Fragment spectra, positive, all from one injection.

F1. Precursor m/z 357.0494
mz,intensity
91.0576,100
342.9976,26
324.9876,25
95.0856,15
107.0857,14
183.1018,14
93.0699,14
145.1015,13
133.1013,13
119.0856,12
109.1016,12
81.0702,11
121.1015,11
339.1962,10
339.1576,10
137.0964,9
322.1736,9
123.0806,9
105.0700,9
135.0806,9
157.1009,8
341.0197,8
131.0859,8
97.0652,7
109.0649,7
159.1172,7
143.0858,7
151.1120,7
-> By mass alone: 145.1015 C11H13+, 133.1013 C10H13+, 119.0856 C9H11+, 109.1016 C8H13+, 107.0857 C8H11+, 95.0856 C7H11+, 93.0699 C7H9+, 81.0702 C6H9+. Tentative formulas, best first: C15H18ClN2O2S2+ 0.15. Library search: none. Eluted at 8.1 min.

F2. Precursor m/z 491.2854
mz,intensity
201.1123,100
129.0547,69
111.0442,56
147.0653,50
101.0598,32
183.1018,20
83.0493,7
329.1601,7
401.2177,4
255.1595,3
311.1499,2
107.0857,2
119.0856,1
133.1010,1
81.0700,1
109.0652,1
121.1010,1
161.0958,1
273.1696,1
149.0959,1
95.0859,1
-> [M+H]+ of C24H42O10, probably O=C(CCCCC(=O)OCCCCOC(=O)CCCCC(=O)OCCCCO)OCCCCO. Class: Carboxylic acids and derivatives. (p = 0.72). Eluted at 8.2 min.
Structure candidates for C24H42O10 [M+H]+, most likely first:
O=C(CCCCC(=O)OCCCCOC(=O)CCCCC(=O)OCCCCO)OCCCCO (0.72)
something else (0.28)

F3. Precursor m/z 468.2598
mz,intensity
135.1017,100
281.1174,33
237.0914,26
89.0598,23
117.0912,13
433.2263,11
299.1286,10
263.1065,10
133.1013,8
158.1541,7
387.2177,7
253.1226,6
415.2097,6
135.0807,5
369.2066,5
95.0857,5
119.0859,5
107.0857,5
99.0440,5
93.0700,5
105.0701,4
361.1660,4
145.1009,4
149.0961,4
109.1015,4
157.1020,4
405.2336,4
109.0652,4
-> Best ion formula, uncertain: C24H38NO8+. (p = 0.53). Eluted at 8.2 min.

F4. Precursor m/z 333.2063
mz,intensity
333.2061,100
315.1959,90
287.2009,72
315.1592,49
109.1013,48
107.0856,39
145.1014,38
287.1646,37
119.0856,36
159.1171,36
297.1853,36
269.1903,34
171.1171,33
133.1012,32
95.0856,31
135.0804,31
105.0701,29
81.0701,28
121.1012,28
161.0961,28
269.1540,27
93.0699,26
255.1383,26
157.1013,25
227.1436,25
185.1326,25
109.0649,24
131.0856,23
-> Mass differences fit H2O to 315.1959, 2 H2O to 297.1853, CH2O2 to 287.2009, C2H6O to 287.1646. Ion C20H29O4+, likely [M+H]+ of C20H28O4; structure open. (p = 0.87). Eluted at 8.2 min.

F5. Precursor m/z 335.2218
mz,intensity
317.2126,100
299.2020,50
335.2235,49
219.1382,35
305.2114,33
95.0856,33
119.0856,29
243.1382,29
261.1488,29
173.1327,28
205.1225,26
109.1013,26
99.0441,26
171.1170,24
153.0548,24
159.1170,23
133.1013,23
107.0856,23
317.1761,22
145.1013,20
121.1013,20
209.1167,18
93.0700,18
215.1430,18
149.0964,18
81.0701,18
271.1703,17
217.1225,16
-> Mass differences fit CH2O to 305.2114, 2 H2O to 299.2020. Ion C20H31O4+, likely [M+H]+ of C20H30O4; structure open. (p = 0.81). Eluted at 8.1 min.

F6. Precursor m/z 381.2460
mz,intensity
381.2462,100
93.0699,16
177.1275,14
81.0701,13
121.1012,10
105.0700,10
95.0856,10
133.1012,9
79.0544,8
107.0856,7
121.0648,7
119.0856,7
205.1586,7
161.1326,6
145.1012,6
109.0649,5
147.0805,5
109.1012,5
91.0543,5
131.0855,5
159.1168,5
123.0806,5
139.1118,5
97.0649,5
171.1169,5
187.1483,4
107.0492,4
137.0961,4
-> By mass alone: 133.1012 C10H13+, 121.1012 C9H13+, 107.0856 C8H11+, 105.0700 C8H9+, 95.0856 C7H11+, 93.0699 C7H9+, 81.0701 C6H9+, 79.0544 C6H7+. Tentative formulas, best first: C22H37O3S+ 0.57. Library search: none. Eluted at 8.3 min.

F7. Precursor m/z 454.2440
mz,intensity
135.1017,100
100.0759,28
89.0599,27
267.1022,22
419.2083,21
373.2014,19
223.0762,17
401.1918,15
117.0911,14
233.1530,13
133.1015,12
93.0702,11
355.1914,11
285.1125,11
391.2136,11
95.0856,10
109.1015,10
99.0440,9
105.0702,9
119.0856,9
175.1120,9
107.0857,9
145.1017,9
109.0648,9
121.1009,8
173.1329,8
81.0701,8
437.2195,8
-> Best ion formula, uncertain: C23H36NO8+. (p = 0.52). Eluted at 8.0 min.

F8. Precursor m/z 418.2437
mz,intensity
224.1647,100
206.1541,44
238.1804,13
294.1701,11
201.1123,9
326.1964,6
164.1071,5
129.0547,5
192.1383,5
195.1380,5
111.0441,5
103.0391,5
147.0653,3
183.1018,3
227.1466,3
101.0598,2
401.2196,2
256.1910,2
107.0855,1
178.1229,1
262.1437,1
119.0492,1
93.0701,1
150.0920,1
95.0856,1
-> Mass differences fit C6H12O6 to 238.1804. Best ion formula, uncertain: C20H36NO8+. (p = 0.74). Eluted at 8.0 min.

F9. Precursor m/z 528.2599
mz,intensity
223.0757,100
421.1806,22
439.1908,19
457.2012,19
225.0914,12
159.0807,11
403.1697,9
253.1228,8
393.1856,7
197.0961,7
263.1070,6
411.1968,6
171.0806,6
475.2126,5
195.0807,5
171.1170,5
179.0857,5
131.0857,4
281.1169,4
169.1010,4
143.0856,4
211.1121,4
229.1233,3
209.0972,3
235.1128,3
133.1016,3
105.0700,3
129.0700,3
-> Ion C29H38NO8+, likely [M+NH4]+ of C29H34O8; structure open. (p = 0.72). Eluted at 8.1 min.

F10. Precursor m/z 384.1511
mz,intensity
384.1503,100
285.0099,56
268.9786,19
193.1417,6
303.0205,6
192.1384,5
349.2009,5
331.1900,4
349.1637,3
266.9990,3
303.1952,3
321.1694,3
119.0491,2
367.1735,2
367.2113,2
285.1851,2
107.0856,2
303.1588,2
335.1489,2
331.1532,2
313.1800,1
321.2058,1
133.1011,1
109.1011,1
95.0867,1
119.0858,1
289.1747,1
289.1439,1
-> Likely siloxane background ion. (p = 0.95). Eluted at 8.1 min.

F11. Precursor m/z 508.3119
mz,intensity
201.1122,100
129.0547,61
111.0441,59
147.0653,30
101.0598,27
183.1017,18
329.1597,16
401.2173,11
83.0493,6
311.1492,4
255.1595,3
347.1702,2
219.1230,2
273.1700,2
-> [M+NH4]+ of C24H42O10, probably O=C(CCCCC(=O)OCCCCOC(=O)CCCCC(=O)OCCCCO)OCCCCO. Class: Carboxylic acids and derivatives. (p = 0.78). Eluted at 8.2 min.
Structure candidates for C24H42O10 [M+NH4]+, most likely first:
O=C(CCCCC(=O)OCCCCOC(=O)CCCCC(=O)OCCCCO)OCCCCO (0.78)
something else (0.22)

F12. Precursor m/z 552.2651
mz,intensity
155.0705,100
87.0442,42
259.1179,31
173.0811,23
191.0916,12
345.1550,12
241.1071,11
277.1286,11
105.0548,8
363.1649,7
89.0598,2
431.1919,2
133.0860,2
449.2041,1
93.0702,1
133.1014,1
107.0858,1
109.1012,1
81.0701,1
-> [M+NH4]+ of C24H38O13, probably CC(O)CC(=O)OC(C)CC(=O)OC(C)CC(=O)OC(C)CC(=O)OC(C)CC(=O)OC(C)CC(=O)O. Class: Carboxylic acids and derivatives. (p = 0.76). Eluted at 8.2 min.
Structure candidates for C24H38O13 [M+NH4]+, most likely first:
CC(O)CC(=O)OC(C)CC(=O)OC(C)CC(=O)OC(C)CC(=O)OC(C)CC(=O)OC(C)CC(=O)O (0.76)
something else (0.24)

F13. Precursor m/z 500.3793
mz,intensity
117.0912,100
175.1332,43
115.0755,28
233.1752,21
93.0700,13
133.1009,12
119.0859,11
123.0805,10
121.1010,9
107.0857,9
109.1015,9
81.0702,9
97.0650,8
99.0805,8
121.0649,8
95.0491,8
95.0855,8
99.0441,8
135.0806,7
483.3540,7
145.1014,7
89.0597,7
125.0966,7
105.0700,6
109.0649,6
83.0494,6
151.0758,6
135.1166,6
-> [M+NH4]+ of C24H50O9; probably PPG (8), CC(O)COC(C)COC(C)COC(C)COC(C)COC(C)COC(C)COC(C)CO or a near isomer. Class: Organooxygen compounds. (p = 0.79). Eluted at 8.0 min.
Structure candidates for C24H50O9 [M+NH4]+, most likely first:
PPG (8), CC(O)COC(C)COC(C)COC(C)COC(C)COC(C)COC(C)COC(C)CO (0.21)
something else (0.79)

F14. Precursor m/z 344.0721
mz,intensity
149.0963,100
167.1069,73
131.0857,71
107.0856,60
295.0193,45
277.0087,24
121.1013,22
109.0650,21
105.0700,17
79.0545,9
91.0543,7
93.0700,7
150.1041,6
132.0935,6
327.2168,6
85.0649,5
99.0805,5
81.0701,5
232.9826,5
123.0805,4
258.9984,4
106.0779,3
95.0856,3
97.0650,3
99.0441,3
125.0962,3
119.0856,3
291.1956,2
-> By mass alone: 131.0857 C10H11+, 121.1013 C9H13+, 109.0650 C7H9O+, 107.0856 C8H11+, 105.0700 C8H9+, 93.0700 C7H9+, 91.0543 C7H7+, 79.0545 C6H7+. Tentative formulas, best first: C15H19ClNO4S+ 0.15. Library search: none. Eluted at 8.2 min.

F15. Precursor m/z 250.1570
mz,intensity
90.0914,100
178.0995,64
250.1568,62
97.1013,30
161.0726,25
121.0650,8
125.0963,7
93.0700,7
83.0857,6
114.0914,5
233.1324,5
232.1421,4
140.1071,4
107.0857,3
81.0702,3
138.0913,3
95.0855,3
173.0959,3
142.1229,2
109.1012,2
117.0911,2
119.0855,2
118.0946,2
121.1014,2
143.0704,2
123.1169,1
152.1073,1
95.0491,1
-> By mass alone: 125.0963 C8H13O+, 121.0650 C8H9O+, 114.0914 C6H12NO+, 97.1013 C7H13+, 93.0700 C7H9+, 90.0914 C4H12NO+, 83.0857 C6H11+. Tentative formulas, best first: C11H25NO3P+ 0.63. Top candidate: [M+H]+ of C11H24NO3P. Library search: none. Eluted at 8.0 min.

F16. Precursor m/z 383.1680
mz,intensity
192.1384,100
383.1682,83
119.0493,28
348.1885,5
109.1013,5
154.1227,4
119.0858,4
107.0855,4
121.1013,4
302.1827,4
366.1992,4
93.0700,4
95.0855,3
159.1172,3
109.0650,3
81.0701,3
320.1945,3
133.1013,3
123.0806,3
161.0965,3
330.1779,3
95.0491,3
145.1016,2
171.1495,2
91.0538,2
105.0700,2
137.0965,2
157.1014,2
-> The ion is C17H28NaO8+. Another ion of the same compound would help confirm this. Eluted at 8.1 min.

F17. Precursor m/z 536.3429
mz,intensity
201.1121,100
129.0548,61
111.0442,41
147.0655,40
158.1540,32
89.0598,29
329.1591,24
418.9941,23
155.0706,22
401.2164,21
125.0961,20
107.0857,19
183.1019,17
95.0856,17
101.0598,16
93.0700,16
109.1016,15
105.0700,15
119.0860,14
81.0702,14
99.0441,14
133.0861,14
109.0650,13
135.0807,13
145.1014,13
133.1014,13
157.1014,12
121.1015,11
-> Best ion formula, uncertain: C26H50NO10+. (p = 0.80). Eluted at 8.2 min.

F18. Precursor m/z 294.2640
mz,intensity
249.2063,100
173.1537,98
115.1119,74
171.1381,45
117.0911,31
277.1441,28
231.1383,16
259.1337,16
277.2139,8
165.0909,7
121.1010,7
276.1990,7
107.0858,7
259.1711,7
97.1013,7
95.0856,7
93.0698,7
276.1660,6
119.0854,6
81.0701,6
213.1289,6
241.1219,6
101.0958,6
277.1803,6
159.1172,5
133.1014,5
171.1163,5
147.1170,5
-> Mass differences fit C2H7N to 249.2063. Ion C15H36NO4+, likely [M+NH4]+ of C15H32O4; structure open. (p = 0.88). Eluted at 8.3 min.
Structure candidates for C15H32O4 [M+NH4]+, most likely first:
1-[2-[2-(2-ethoxypropoxy)propoxy]propoxy]butane, CCCCOCC(C)OCC(C)OCC(C)OCC (0.11)
something else (0.89)

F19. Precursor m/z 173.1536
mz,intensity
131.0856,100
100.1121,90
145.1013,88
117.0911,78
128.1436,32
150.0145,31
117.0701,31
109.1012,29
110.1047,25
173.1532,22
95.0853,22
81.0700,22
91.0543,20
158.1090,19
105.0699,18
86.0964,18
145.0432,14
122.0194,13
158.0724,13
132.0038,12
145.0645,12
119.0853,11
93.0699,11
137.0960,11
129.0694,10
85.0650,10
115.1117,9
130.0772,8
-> Mass differences fit C4H8 to 117.0911. By mass alone: 128.1436 C8H18N+, 117.0911 C6H13O2+, 115.1117 C7H15O+, 100.1121 C6H14N+, 85.0650 C5H9O+. Formula: undetermined. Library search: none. Eluted at 8.3 min.

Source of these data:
Source given for the study: environmental samples
Instrument: Q Exactive
Study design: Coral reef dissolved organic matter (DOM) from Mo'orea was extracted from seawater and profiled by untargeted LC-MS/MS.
Material: seawater DOM (PPL extract)
Method: Q Exactive LC-MS/MS, PPL extract
Setting: coral reef, Mo'orea
Data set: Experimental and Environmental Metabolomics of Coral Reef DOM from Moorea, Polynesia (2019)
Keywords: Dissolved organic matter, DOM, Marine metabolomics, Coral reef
